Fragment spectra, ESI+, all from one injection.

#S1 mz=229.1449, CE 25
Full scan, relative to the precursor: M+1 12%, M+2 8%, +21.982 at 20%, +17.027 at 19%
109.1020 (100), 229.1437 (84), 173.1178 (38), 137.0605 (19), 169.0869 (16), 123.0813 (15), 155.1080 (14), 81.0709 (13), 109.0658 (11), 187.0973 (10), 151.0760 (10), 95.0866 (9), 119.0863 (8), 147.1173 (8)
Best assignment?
Neutral losses: C3H6 to 187.0973. Small ions: 155.1080 C9H15O2+, 123.0813 C8H11O+, 109.1020 C8H13+, 109.0658 C7H9O+, 95.0866 C7H11+, 81.0709 C6H9+. tR 21.4 min.

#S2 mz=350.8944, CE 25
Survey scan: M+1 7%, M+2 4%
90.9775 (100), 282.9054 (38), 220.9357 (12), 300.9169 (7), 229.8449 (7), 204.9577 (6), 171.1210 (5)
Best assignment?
Reads as inorganic or metal-containing ion. Estimated probability 0.80. tR 21.4 min.

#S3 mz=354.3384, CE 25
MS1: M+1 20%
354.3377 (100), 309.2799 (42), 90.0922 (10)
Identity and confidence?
The ion is C22H44NO2+. tR 21.4 min.

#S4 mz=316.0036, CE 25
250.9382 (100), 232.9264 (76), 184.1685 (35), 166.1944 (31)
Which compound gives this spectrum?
Reads as inorganic or metal-containing ion. Estimated probability 0.65. The spectrum may be mixed. tR 21.4 min.

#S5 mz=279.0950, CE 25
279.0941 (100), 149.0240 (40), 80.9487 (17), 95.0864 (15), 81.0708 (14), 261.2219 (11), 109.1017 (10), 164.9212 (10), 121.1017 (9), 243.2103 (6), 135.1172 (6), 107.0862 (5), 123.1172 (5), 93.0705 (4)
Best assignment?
Small ions: 95.0864 C7H11+, 93.0705 C7H9+, 81.0708 C6H9+. The spectrum may be mixed. tR 21.4 min.

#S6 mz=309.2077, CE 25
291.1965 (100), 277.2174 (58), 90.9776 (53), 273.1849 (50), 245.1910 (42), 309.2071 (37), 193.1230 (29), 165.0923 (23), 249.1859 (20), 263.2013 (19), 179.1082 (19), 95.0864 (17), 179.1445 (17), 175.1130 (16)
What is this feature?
The ion is C18H29O4+. The spectrum may be mixed. tR 21.4 min.

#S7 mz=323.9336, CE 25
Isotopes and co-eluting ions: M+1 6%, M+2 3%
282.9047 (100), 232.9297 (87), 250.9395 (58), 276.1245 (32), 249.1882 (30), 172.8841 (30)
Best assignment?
Reads as inorganic or metal-containing ion. A better scan would help confirm this. Estimated probability 0.78. tR 21.4 min.

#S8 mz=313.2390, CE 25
271.2267 (100), 295.2281 (71), 95.0863 (67, C7H11+), 277.2161 (50), 109.1020 (43, C8H13+), 248.9018 (43), 81.0708 (43, C6H9+), 266.9118 (40), 83.0864 (36, C6H11+), 97.1019 (34, C7H13+), 90.9773 (33), 123.1175 (32, C9H15+), 121.1018 (30, C9H13+), 217.1958 (26)
Identity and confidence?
The ion is C18H33O4+. Estimated probability 0.97. The spectrum may be mixed. tR 21.4 min.

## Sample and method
Sample origin: Mus musculus
MS platform: Thermo Q Exactive Plus Orbitrap
Study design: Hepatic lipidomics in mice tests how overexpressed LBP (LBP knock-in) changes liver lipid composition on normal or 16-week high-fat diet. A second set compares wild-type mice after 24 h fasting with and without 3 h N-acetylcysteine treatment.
Treatment: normal diet
Time: 16 weeks
Genotype: wild type
Method: positive mode, reversed phase C18
Material: liver
Data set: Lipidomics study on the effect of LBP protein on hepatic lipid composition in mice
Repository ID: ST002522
